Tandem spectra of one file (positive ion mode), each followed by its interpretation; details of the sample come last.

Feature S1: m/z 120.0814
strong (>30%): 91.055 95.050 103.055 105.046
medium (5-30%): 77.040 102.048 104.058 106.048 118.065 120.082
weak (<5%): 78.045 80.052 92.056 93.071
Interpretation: Ion formula C8H10N+; adduct and structure open. Possibly formed in the source. RT 0.5 min.

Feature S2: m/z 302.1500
strong (>30%): 132.081 [C9H10N+] 159.092 [C10H11N2+]
medium (5-30%): 114.055 [C5H8NO2+] 116.071 [C5H10NO2+] 130.065 [C9H8N+] 142.065 [C10H8N+] 144.081 [C10H10N+] 160.094 170.059
weak (<5%): 70.067 86.099 110.072 117.058 120.082 129.103 133.085 171.076 285.123
Interpretation: Likely trp-pro, NC(Cc1c[nH]c2ccccc12)C(=O)N1CCCC1C(=O)O or a close isomer (C16H19N3O3, [M+H]+). Likely class: Carboxylic acids and derivatives. RT 2.8 min.
Chance of each structure for C16H19N3O3 [M+H]+: 0.84 trp-pro, NC(Cc1c[nH]c2ccccc12)C(=O)N1CCCC1C(=O)O; 0.16 none of these

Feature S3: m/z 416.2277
strong (>30%): 202.107 [C9H16NO4+] 225.102
medium (5-30%): 84.082 [C5H10N+] 86.098 110.072 120.080 [C8H10N+] 123.117 [C9H15+] 129.103 136.076 [C8H10NO+] 145.049 [C6H9O4+] 159.066 [C7H11O4+] 203.110 216.123 [C10H18NO4+] 223.108 311.091 382.129 400.139 416.226 [C20H34NO8+ (precursor)]
Interpretation: C20H34NO8+; most likely C20H33NO8 as [M+H]+. No structure assigned. This scan alone may not settle the call. RT 3.0 min.

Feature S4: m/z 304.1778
strong (>30%): 217.132 245.129 [C14H17N2O2+ loss of CH5N3]
medium (5-30%): 86.097 [C5H12N+] 91.056 98.062 112.086 120.081 [C8H10N+] 129.100 130.067 136.075 156.079 172.112 [C12H14N+] 175.086 [C10H11N2O+] 200.106 [C11H12N4+•] 246.127 263.905 287.153 304.176 [C15H22N5O2+ (precursor)]
Interpretation: Likely N=C(N)NCCCC1NC(=O)C(Cc2ccccc2)NC1=O or a close isomer (C15H21N5O2, [M+H]+). Likely class: Carboxylic acids and derivatives. This scan alone may not settle the call. RT 0.9 min.
Chance of each structure for C15H21N5O2 [M+H]+: 0.71 N=C(N)NCCCC1NC(=O)C(Cc2ccccc2)NC1=O; 0.29 none of these

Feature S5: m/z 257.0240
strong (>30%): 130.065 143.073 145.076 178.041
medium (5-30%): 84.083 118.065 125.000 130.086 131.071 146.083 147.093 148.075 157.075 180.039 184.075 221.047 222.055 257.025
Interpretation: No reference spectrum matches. Ranked ion formulas (unconfirmed): C11H11Cl2N2O+ (43% of fragment height); C10H11ClN2O2P+ (54% of fragment height). By mass alone: 118.065 C8H8N+. RT 0.3 min.

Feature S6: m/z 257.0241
strong (>30%): 130.065 [C9H8N+] 143.073 [C10H9N+•] 145.076 [C9H9N2+] 178.041
medium (5-30%): 84.082 118.066 [C8H8N+] 131.070 144.077 146.082 147.091 [C9H11N2+] 148.076 [C9H10NO+] 157.076 180.039 185.071 257.023 [C11H11Cl2N2O+ (precursor)]
weak (<5%): 82.946 158.083 221.048 [C11H10ClN2O+ loss of HCl]
Interpretation: Tentative composition C11H11Cl2N2O+. RT 0.4 min.

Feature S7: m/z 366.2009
strong (>30%): 120.081 [C8H10N+]
medium (5-30%): 84.047 84.082 86.098 110.074 121.084 129.103 [C6H13N2O+] 136.076 [C8H10NO+] 233.166 [C14H21N2O+]
weak (<5%): 103.055 112.080 219.129 227.104 286.139
Interpretation: C18H28N3O5+; most likely C18H27N3O5 as [M+H]+. No structure assigned. Likely class: Polypeptides. RT 2.5 min.
Chance of each structure for C18H27N3O5 [M+H]+: 0.07 Phe-Leu-Ser, CC(C)CC(NC(=O)C(N)Cc1ccccc1)C(=O)NC(CO)C(=O)O; 0.05 Phe-Ile-Ser, CCC(C)C(NC(=O)C(N)Cc1ccccc1)C(=O)NC(CO)C(=O)O; 0.88 none of these

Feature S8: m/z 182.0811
strong (>30%): 91.055 [C7H7+ benzyl/tropylium] 95.050 [C6H7O+ loss of C3H5NO2] 119.048 123.045 [C7H7O2+ loss of C2H5NO] 136.076 [C8H10NO+ tyrosine immonium]
medium (5-30%): 84.083 97.971 103.057 105.046 107.050 [C7H7O+ hydroxybenzyl] 110.037 110.071 118.065 [C8H8N+ loss of CH2O2 + H2O] 120.083 143.073 147.045 [C9H7O2+ loss of H2O + NH3] 150.056 [C8H8NO2+ loss of CH4O] 180.086
Interpretation: [M+H]+ of C9H11NO3, probably Tyrosine, NC(Cc1ccc(O)cc1)C(=O)O. Likely class: Carboxylic acids and derivatives. This scan alone may not settle the call. RT 0.4 min.
Chance of each structure for C9H11NO3 [M+H]+: 0.85 Tyrosine, NC(Cc1ccc(O)cc1)C(=O)O; 0.15 none of these

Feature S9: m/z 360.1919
strong (>30%): 70.067 116.071 [C5H10NO2+] 120.081 [C8H10N+] 213.124 [C10H17N2O3+] 217.133
medium (5-30%): 72.083 84.046 84.081 [C5H10N+] 86.098 [C5H12N+] 110.072 [C5H8N3+] 121.084 129.103 [C6H13N2O+] 136.077 167.082 [C8H11N2O2+] 218.137 245.129 [C14H17N2O2+] 263.139 [C14H19N2O3+ loss of C5H7NO] 358.171
Interpretation: [M+H]+ of C19H25N3O4; a weak lead is Pro-Phe-Pro, O=C(NC(Cc1ccccc1)C(=O)N1CCCC1C(=O)O)C1CCCN1 or something close to it. Likely class: Polypeptides. RT 2.7 min.
Chance of each structure for C19H25N3O4 [M+H]+: 0.54 Pro-Phe-Pro, O=C(NC(Cc1ccccc1)C(=O)N1CCCC1C(=O)O)C1CCCN1; 0.08 Phe-Pro-Pro, NC(Cc1ccccc1)C(=O)N1CCCC1C(=O)N1CCCC1C(=O)O; 0.38 none of these

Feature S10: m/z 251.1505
strong (>30%): 110.072 [C5H8N3+] 195.113 [C10H15N2O2+ loss of C2H4N2]
medium (5-30%): 86.097 [C5H12N+] 98.061 [C5H8NO+] 125.071 [C6H9N2O+] 167.118 [C9H15N2O+ loss of C3H4N2O] 178.133 223.155 251.148 [C12H19N4O2+ (precursor)]
weak (<5%): 70.066 83.063 84.082 91.055 120.080 129.103 138.067 166.063 194.127
Interpretation: C12H19N4O2+; most likely C12H18N4O2 as [M+H]+. No structure assigned. Likely class: Carboxylic acids and derivatives. RT 0.4 min.
Chance of each structure for C12H18N4O2 [M+H]+: 0.37 Cyclo(histidyl-leucyl), CC(C)CC1NC(=O)C(Cc2cnc[nH]2)NC1=O; 0.63 none of these

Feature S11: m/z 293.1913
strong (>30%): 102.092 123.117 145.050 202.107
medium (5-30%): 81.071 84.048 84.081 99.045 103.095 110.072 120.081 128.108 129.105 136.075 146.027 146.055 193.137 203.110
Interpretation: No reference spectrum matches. No formula scored well. By mass alone: 128.108 C7H14NO+, 123.117 C9H15+, 102.092 C5H12NO+, 84.081 C5H10N+. Possible markers: 84.081 (lysine or pipecolate immonium). RT 2.6 min.

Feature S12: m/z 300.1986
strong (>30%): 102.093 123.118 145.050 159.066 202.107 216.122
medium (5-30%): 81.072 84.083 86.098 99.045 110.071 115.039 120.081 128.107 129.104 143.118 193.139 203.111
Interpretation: Reads as magnesium adduct ion (MgC12H31NO4Na+). RT 3.0 min.

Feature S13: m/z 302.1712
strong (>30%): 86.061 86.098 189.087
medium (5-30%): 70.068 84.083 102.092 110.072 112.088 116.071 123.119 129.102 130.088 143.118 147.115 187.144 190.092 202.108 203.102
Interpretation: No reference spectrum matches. No formula scored well. By mass alone: 143.118 C7H15N2O+, 116.071 C5H10NO2+, 110.072 C5H8N3+, 102.092 C5H12NO+. Possible markers: 110.072 (histidine immonium). RT 0.5 min.

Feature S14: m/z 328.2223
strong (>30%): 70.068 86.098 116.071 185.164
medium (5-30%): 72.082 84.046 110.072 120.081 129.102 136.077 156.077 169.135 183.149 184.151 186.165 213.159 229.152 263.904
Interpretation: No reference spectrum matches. No formula scored well. By mass alone: 169.135 C9H17N2O+, 156.077 C6H10N3O2+, 120.081 C8H10N+, 116.071 C5H10NO2+. RT 2.4 min.

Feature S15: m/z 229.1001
strong (>30%): 125.071 [C6H9N2O+] 181.098 [C9H13N2O2+ loss of CH4S]
medium (5-30%): 70.068 120.079 153.103 [C8H13N2O+ loss of C2H4OS] 182.097
weak (<5%): 84.083 98.060 [C5H8NO+] 159.090
Interpretation: [M+H]+ of C10H16N2O2S; a weak lead is cyclo(methionylpropyl), CSCCC1NC(=O)C2CCCN2C1=O or something close to it. RT 2.3 min.
Chance of each structure for C10H16N2O2S [M+H]+: 0.60 cyclo(methionylpropyl), CSCCC1NC(=O)C2CCCN2C1=O; 0.40 none of these

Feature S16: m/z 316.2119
strong (>30%): 102.092 [C5H12NO+] 123.117 [C9H15+]
medium (5-30%): 81.071 84.082 86.098 115.040 [C5H7O3+] 128.107 [C7H14NO+] 173.129 184.169 316.213 [C16H30NO5+ (precursor)]
weak (<5%): 70.069 103.094 116.071 [C5H10NO2+] 120.080 129.103 133.050 149.060 [C9H9O2+] 159.113
Interpretation: C16H30NO5+; most likely C16H29NO5 as [M+H]+. No structure assigned. Likely class: Fatty Acyls. This scan alone may not settle the call. RT 2.3 min.
Chance of each structure for C16H29NO5 [M+H]+: 0.09 COC(=O)CCC(=O)OCCN1C(C)(C)CC(O)CC1(C)C; 0.03 CC1(C)CC(OC(=O)CCCC(=O)O)CC(C)(C)N1CCO (in silico); 0.03 COC(=O)CCC(=O)OC1CC(C)(C)N(CCO)C(C)(C)C1 (in silico); 0.85 none of these

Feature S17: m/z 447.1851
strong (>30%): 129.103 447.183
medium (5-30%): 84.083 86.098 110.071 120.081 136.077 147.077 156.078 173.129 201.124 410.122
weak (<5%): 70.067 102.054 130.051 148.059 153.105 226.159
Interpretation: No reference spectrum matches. No formula scored well. By mass alone: 147.077 C5H11N2O3+, 136.077 C8H10NO+, 130.051 C5H8NO3+, 120.081 C8H10N+, 110.071 C5H8N3+. Possible markers: 136.077 (tyrosine immonium), 120.081 (phenylalanine immonium), 110.071 (histidine immonium). RT 2.7 min.

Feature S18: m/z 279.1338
strong (>30%): 136.076 [C8H10NO+]
medium (5-30%): 70.067 91.055 [C7H7+] 110.070 116.071 [C5H10NO2+] 118.068 119.050 [C8H7O+] 120.081 [C8H10N+] 129.103 [C6H13N2O+] 137.078
weak (<5%): 84.082 107.050 [C7H7O+] 117.074 120.055 130.064 132.068 145.077 [C9H9N2+] 146.059
Interpretation: [M+H]+ of C14H18N2O4; a weak lead is tyrosyl-proline, NC(Cc1ccc(O)cc1)C(=O)N1CCCC1C(=O)O or something close to it. Likely class: Carboxylic acids and derivatives. RT 0.5 min.
Chance of each structure for C14H18N2O4 [M+H]+: 0.65 tyrosyl-proline, NC(Cc1ccc(O)cc1)C(=O)N1CCCC1C(=O)O; 0.04 NC(Cc1ccccc1)C(=O)N1CC(O)CC1C(=O)O; 0.31 none of these

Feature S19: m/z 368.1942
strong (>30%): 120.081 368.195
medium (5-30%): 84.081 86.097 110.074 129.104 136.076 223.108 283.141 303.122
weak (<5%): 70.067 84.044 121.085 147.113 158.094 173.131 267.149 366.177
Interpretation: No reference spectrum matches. No formula scored well. By mass alone: 136.076 C8H10NO+, 120.081 C8H10N+, 86.097 C5H12N+, 84.081 C5H10N+. Possible markers: 120.081 (phenylalanine immonium). RT 2.9 min.

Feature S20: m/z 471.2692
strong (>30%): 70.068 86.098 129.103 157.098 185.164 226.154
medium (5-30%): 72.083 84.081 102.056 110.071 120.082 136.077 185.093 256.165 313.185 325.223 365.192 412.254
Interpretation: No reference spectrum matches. No formula scored well. By mass alone: 157.098 C7H13N2O2+, 136.077 C8H10NO+, 129.103 C6H13N2O+, 120.082 C8H10N+, 110.071 C5H8N3+, 84.081 C5H10N+. Possible markers: 136.077 (tyrosine immonium), 120.082 (phenylalanine immonium), 110.071 (histidine immonium). RT 2.7 min.

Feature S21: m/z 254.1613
strong (>30%): 195.113 [C10H15N2O2+ loss of CH5N3]
medium (5-30%): 98.061 [C5H8NO+] 125.071 [C6H9N2O+] 167.118 [C9H15N2O+ loss of C2H5N3O] 194.129 [C10H16N3O+ loss of CH4N2O] 196.116 254.161 [C11H20N5O2+ (precursor)]
weak (<5%): 70.067 84.082 110.072 122.097 130.065 [C9H8N+] 143.074 145.076 [C9H9N2+] 154.074 168.122 178.041 197.126
Interpretation: [M+H]+ of C11H19N5O2; a weak lead is Verpacamide A, NC(N)=NCCCC1NC(=O)C2CCCN2C1=O or something close to it. Likely class: Carboxylic acids and derivatives. RT 0.4 min.
Chance of each structure for C11H19N5O2 [M+H]+: 0.68 Verpacamide A, NC(N)=NCCCC1NC(=O)C2CCCN2C1=O; 0.32 none of these

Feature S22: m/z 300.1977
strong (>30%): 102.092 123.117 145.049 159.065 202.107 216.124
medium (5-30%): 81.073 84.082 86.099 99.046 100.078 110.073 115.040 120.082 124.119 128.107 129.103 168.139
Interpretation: Reads as magnesium adduct ion (MgC12H31NO4Na+). RT 2.9 min.

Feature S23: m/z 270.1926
strong (>30%): 183.149 [C10H19N2O+ loss of C2H5N3O] 211.144 [C9H17N5O+•]
medium (5-30%): 70.068 84.083 86.099 98.061 [C5H8NO+] 110.071 [C5H8N3+] 116.067 120.080 129.102 130.087 [C6H12NO2+] 136.076 [C8H10NO+] 138.130 141.102 [C7H13N2O+] 156.080 166.122 212.147 270.194 [C12H24N5O2+ (precursor)]
Interpretation: C12H24N5O2+; most likely C12H23N5O2 as [M+H]+. No structure assigned. RT 0.6 min.
Chance of each structure for C12H23N5O2 [M+H]+: 0.40 cyclo(L-Leu-Arg), CC(C)CC1NC(=O)C(CCCNC(=N)N)NC1=O; 0.04 CCC(C)C1NC(=O)C(CCCNC(=N)N)NC1=O (in silico); 0.56 none of these

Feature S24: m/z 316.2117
strong (>30%): 102.093 [C5H12NO+] 123.117 [C9H15+]
medium (5-30%): 70.068 81.072 84.080 86.097 [C5H12N+] 115.040 [C5H7O3+] 120.082 [C8H10N+] 128.107 [C7H14NO+] 149.059 [C9H9O2+] 173.130 316.213 [C16H30NO5+ (precursor)]
weak (<5%): 102.059 103.097 110.072 116.071 124.122 129.105
Interpretation: C16H30NO5+; most likely C16H29NO5 as [M+H]+. No structure assigned. This scan alone may not settle the call. RT 2.2 min.
Chance of each structure for C16H29NO5 [M+H]+: 0.09 COC(=O)CCC(=O)OCCN1C(C)(C)CC(O)CC1(C)C; 0.03 CC1(C)CC(OC(=O)CCCC(=O)O)CC(C)(C)N1CCO (in silico); 0.88 none of these

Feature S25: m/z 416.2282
strong (>30%): 123.117 [C9H15+] 145.051 [C6H9O4+] 202.107 [C9H16NO4+] 216.123 [C10H18NO4+]
medium (5-30%): 70.068 84.083 86.097 [C5H12N+] 110.073 115.039 [C5H7O3+] 120.081 [C8H10N+] 129.103 159.065 [C7H11O4+] 203.112 217.128 225.100 242.139 [C12H20NO4+] 400.136 416.229 [C20H34NO8+ (precursor)]
Interpretation: C20H34NO8+; most likely C20H33NO8 as [M+H]+. No structure assigned. RT 2.9 min.
Chance of each structure for C20H33NO8 [M+H]+: 0.21 COC(=O)CCC(=O)OC1CC(C)(C)N(CCOC(=O)CCC(=O)O)C(C)(C)C1 (in silico); 0.79 none of these

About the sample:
Study organism: Mus musculus
Instrument: impact
Preparation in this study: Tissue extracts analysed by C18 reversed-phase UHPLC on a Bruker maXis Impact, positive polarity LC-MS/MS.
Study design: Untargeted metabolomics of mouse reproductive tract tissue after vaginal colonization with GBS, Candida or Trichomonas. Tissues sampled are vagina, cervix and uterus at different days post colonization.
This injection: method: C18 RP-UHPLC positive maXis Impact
